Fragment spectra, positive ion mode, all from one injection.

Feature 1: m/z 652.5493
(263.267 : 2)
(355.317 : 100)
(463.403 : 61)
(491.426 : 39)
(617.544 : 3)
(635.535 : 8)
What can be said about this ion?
Ion formula C39H74NO6+; adduct and structure open. A better scan would help confirm this. Retention 22.8 min.

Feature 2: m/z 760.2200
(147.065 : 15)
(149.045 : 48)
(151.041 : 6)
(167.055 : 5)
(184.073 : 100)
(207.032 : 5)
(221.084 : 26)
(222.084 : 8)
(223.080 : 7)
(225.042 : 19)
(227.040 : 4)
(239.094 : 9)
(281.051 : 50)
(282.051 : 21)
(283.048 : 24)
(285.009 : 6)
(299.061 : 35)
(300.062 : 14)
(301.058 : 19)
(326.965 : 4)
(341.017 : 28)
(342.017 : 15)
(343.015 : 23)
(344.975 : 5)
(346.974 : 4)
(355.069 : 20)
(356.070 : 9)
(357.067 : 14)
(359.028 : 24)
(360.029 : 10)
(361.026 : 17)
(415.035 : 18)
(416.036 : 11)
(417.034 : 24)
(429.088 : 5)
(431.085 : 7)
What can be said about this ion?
Fragments with one fitting formula: 149.045 C5H9O5+, 147.065 C6H11O4+. Retention 22.8 min.

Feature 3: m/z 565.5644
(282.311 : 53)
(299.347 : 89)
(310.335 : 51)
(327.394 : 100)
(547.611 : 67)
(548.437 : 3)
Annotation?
Ion formula C36H73N2O2+; adduct and structure open. A better scan would help confirm this. Retention 22.9 min.

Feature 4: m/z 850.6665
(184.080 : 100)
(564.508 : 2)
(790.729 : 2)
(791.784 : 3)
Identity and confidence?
Tentative composition C50H93NO7P+. Retention 22.9 min.

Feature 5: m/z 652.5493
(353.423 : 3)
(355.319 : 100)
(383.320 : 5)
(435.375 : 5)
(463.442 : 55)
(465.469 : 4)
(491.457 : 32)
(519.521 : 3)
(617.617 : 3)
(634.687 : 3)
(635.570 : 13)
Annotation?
Tentative composition C39H74NO6+. Retention 22.9 min.
Peak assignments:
- 355.319 C22H43O3+

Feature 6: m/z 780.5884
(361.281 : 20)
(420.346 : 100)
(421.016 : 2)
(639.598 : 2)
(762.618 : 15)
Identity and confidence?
Tentative composition C45H83NO7P+. A better scan would help confirm this. (p = 0.70). Retention 23.1 min.
Peak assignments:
- 420.346 C26H46NO3+

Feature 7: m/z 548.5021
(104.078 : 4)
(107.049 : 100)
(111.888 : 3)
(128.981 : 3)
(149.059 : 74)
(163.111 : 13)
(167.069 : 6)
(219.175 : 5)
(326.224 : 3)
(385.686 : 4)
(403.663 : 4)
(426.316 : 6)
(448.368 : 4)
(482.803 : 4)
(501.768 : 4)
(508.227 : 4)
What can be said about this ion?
[M+NH4]+ of C35H62O3; probably Irganox 1076, CCCCCCCCCCCCCCCCCCOC(=O)CCc1cc(C(C)(C)C)c(O)c(C(C)(C)C)c1 or a near isomer. Class: Fatty Acyls. (p = 0.80). Retention 23.5 min.
Peak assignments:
- 107.049 C7H7O+
- 149.059 C9H9O2+
- 163.111 C11H15O+
- 167.069 C9H11O3+
- 219.175 C15H23O+
Structure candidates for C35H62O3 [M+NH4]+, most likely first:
- Irganox 1076, CCCCCCCCCCCCCCCCCCOC(=O)CCc1cc(C(C)(C)C)c(O)c(C(C)(C)C)c1: 0.80
- not listed: 0.20

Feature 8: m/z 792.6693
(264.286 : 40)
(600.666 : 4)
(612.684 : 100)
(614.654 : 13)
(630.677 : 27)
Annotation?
Ion formula C48H90NO7+; adduct and structure open. A better scan would help confirm this. Retention 23.5 min.

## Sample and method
Species: Homo sapiens
Acquired on: LTQ Velos ETD
Material: blood plasma
Method: LC-MS/MS lipidomics, positive mode
Title: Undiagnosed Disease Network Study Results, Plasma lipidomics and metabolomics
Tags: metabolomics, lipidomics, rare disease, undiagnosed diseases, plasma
